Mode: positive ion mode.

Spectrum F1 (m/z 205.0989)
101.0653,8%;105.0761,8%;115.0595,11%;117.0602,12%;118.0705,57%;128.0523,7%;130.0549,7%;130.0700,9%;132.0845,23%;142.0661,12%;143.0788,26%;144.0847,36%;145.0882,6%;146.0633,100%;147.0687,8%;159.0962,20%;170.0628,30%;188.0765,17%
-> Best ion formula, uncertain: C11H13N2O2+. A better scan would help confirm this. Some main peaks are unassigned, so the spectrum may be mixed. Observed at 0.7 min.

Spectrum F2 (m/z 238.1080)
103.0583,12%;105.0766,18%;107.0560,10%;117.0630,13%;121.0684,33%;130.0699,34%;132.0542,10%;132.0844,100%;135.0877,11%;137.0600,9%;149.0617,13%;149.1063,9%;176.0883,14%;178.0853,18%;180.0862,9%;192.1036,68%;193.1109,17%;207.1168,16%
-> Ion C12H16NO4+, likely [M+H]+ of C12H15NO4; structure open. Some main peaks are unassigned, so the spectrum may be mixed. Observed at 0.8 min.

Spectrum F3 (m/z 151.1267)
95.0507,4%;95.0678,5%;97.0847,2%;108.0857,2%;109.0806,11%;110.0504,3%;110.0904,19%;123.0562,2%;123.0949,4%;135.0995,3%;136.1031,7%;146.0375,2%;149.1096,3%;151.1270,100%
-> Neutral losses: C2H4 to 123.0949, C3H6 to 109.0806. No formula scored well. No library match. Observed at 0.9 min.

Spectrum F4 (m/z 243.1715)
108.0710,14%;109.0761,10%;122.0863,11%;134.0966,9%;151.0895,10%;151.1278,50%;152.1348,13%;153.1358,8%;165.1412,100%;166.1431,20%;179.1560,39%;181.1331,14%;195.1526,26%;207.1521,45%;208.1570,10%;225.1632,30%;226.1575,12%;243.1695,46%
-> Neutral losses: 2 H2O to 207.1521, CH2O2 + H2O to 179.1560. By mass alone: 109.0761 C6H9N2+. No formula scored well. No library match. Observed at 1.1 min.

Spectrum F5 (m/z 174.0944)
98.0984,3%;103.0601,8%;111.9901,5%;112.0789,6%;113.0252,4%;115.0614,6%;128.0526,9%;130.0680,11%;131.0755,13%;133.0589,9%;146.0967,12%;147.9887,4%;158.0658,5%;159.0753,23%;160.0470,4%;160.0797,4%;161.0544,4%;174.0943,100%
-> Neutral losses: C2H6O to 128.0526. No formula scored well. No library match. Observed at 1.4 min.

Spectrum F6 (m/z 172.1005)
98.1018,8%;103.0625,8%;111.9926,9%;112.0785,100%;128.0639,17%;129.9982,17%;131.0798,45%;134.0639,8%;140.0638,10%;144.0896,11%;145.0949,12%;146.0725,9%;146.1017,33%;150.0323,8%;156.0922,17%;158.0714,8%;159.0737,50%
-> Neutral losses: C2H4O2 to 112.0785. No formula scored well. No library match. Observed at 1.4 min.

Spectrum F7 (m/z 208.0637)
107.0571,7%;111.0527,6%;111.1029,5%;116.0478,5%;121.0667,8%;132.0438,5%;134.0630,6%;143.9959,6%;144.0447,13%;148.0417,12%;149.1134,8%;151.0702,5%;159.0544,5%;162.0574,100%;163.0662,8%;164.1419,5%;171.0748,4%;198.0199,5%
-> Ion C7H14NO4S+, likely [M+H]+ of C7H13NO4S; structure open. Likely class: Carboxylic acids and derivatives. Observed at 1.5 min.
Assigned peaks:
  m/z 121.0667 C5H13OS+ (loss of C2HNO3)
  m/z 134.0630 C5H12NOS+ (loss of C2H2O3)
  m/z 148.0417 C5H10NO2S+ (loss of C2H4O2)
  m/z 162.0574 C6H12NO2S+ (loss of CH2O2)

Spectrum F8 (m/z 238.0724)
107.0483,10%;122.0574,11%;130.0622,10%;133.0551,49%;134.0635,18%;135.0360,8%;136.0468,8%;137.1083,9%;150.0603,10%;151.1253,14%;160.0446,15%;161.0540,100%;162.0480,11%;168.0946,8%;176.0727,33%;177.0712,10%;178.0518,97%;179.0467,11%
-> Composition C11H12NO5+; not identified further. A better scan would help confirm this. Some main peaks are unassigned, so the spectrum may be mixed. Observed at 1.5 min.

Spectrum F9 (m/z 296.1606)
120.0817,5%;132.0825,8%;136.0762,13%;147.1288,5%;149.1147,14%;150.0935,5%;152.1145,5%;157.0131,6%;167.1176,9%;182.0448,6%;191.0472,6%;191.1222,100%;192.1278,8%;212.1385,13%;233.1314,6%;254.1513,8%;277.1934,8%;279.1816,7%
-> Best ion formula, uncertain: C14H22N3O4+. Some main peaks are unassigned, so the spectrum may be mixed. Observed at 1.8 min.

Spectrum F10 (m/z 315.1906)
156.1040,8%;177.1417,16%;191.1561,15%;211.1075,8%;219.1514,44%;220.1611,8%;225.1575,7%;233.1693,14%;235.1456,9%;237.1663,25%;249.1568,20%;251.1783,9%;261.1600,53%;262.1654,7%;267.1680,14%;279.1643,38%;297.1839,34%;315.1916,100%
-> Composition C15H27N2O5+; not identified further. A better scan would help confirm this. Observed at 2.1 min.

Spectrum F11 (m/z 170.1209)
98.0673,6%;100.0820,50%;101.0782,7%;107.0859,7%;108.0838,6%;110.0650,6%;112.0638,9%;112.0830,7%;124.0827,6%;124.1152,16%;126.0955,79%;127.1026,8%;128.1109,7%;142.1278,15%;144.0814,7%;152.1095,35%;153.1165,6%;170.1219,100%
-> Neutral losses: H2O to 152.1095, CH2O2 to 124.1152. No formula scored well. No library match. Observed at 2.2 min.

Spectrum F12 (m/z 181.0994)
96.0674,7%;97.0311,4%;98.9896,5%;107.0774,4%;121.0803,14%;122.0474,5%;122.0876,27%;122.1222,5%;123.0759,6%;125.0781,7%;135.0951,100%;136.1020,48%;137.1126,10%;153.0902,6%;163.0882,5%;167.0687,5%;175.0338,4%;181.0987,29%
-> Best ion formula, uncertain: C6H17N2O2S+. May be an in-source fragment. Observed at 2.4 min.
Assigned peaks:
  m/z 98.9896 C4H3OS+ (loss of C2H14N2O)
  m/z 121.0803 C4H13N2S+ (loss of C2H4O2)
  m/z 135.0951 C5H15N2S+ (loss of CH2O2)
  m/z 163.0882 C6H15N2OS+ (loss of H2O)
  m/z 181.0987 C6H17N2O2S+ (precursor)

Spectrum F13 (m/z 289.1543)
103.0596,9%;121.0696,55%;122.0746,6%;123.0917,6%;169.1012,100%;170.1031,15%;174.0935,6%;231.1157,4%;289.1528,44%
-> By mass alone: 169.1012 C13H13+, 123.0917 C7H11N2+. No formula scored well. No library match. Observed at 2.5 min.

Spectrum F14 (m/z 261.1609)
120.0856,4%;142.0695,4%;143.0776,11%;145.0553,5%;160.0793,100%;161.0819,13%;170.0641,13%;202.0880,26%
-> Neutral losses: C3H9N to 202.0880. Ranked ion formulas (unconfirmed): C12H25N2O2S+ (score 0.18, explains 68%). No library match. Observed at 2.5 min.

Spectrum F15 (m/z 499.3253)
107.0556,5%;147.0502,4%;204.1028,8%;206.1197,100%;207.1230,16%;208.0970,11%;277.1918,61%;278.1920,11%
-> Composition C28H43N4O4+; not identified further. Some main peaks are unassigned, so the spectrum may be mixed. Observed at 2.6 min.

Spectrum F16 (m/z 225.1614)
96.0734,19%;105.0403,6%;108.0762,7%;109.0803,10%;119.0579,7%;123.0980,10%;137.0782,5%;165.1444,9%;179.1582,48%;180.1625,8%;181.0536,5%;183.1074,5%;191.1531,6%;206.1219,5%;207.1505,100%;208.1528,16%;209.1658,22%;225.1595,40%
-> Composition C12H21N2O2+; not identified further. A better scan would help confirm this. Observed at 2.7 min.

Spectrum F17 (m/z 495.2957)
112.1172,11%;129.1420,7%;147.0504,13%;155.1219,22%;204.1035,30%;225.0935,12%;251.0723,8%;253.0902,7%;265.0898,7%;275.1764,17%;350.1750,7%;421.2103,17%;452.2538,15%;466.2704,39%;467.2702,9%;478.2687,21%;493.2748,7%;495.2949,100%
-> Ion C28H39N4O4+, likely [M+H]+ of C28H38N4O4; structure open. A better scan would help confirm this. Observed at 2.7 min.
Assigned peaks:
  m/z 204.1035 C12H14NO2+
  m/z 253.0902 C10H13N4O4+
  m/z 350.1750 C22H24NO3+ (loss of C6H15N3O)
  m/z 421.2103 C25H29N2O4+ (loss of C3H10N2)
  m/z 452.2538 C26H34N3O4+ (loss of C2H5N)
  m/z 466.2704 C27H36N3O4+ (loss of CH3N)
  m/z 478.2687 C28H36N3O4+ (loss of NH3)
  m/z 495.2949 C28H39N4O4+ (precursor)
Structure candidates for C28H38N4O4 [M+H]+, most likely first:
  O=C1CC(c2ccc(O)cc2)NCCCNCCCCN(C(=O)C=Cc2ccc(O)cc2)CCCN1 0.23
  none of these 0.77

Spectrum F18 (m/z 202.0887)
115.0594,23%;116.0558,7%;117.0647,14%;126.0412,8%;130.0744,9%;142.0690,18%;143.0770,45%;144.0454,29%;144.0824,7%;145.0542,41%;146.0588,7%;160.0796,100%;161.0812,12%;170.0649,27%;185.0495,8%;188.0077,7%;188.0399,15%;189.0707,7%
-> Neutral losses: C2H2O to 160.0796, C2H4O2 to 142.0690. Ranked ion formulas (unconfirmed): C9H16NO2S+ (score 0.21, explains 44%). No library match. Observed at 2.8 min.

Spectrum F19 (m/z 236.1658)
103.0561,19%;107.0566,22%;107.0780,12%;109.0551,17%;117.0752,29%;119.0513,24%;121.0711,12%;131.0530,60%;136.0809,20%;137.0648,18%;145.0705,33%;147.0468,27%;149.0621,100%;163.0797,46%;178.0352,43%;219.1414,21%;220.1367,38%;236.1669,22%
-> Ranked ion formulas (unconfirmed): C11H26NO2S+ (score 0.09, explains 39%). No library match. Observed at 2.9 min.

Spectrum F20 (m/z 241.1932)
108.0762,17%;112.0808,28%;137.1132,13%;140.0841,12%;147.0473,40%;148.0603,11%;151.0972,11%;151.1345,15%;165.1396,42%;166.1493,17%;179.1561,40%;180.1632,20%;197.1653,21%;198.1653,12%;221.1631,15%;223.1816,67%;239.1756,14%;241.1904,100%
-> Neutral losses: H2O to 223.1816. By mass alone: 165.1396 C10H17N2+. No formula scored well. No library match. Observed at 2.9 min.

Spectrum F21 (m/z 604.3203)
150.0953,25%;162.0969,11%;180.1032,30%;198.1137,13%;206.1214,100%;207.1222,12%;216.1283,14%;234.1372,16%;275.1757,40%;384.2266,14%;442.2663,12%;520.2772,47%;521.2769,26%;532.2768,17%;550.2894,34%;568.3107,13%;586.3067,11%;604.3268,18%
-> Neutral losses: H2O to 586.3067, 3 H2O to 550.2894, C6H10O5 to 442.2663. No formula scored well. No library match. Observed at 2.9 min.

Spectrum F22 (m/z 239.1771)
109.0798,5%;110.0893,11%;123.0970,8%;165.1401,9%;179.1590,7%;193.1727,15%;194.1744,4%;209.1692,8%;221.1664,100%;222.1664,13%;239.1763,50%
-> Ion C13H23N2O2+, likely [M+H]+ of C13H22N2O2; structure open. A better scan would help confirm this. Observed at 3.0 min.
Assigned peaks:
  m/z 221.1664 C13H21N2O+ (loss of H2O)
  m/z 239.1763 C13H23N2O2+ (precursor)

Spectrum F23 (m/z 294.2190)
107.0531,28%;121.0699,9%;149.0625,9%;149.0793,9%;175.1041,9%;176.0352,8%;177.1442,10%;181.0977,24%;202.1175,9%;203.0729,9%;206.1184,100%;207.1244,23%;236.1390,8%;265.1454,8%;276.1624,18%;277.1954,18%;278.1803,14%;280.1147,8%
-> Ranked ion formulas (unconfirmed): C16H28N3O2+ (score 0.17, explains 30%). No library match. Observed at 3.0 min.

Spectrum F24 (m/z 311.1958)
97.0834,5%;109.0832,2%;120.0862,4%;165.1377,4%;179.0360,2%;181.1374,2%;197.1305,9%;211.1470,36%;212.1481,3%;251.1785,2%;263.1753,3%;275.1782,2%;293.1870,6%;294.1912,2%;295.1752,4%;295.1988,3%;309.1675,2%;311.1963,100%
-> Neutral losses: H2O to 293.1870. Ranked ion formulas (unconfirmed): C16H27N2O4+ (score 0.65, explains 40%). The first would be C16H26N2O4 as [M+H]+. If C16H27N2O4+: fragments: 293.1870 C16H25N2O3+, 263.1753 C15H23N2O2+, 197.1305 C15H17+, 165.1377 C10H17N2+. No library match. Observed at 3.0 min.

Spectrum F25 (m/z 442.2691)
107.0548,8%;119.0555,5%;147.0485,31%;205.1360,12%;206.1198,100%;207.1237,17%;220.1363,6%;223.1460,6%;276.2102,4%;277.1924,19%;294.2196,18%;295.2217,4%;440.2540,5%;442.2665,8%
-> Ion C25H36N3O4+, likely [M+H]+ of C25H35N3O4; structure open. Some main peaks are unassigned, so the spectrum may be mixed. Observed at 3.0 min.

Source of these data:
Source given for the study: animalia
Instrument: maXis
Preparation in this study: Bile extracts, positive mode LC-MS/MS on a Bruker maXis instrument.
Method: positive mode LC-MS/MS, maXis
Material: bile
Data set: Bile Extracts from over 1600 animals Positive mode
Tags: Bile Acids, Animals, Bile Salts
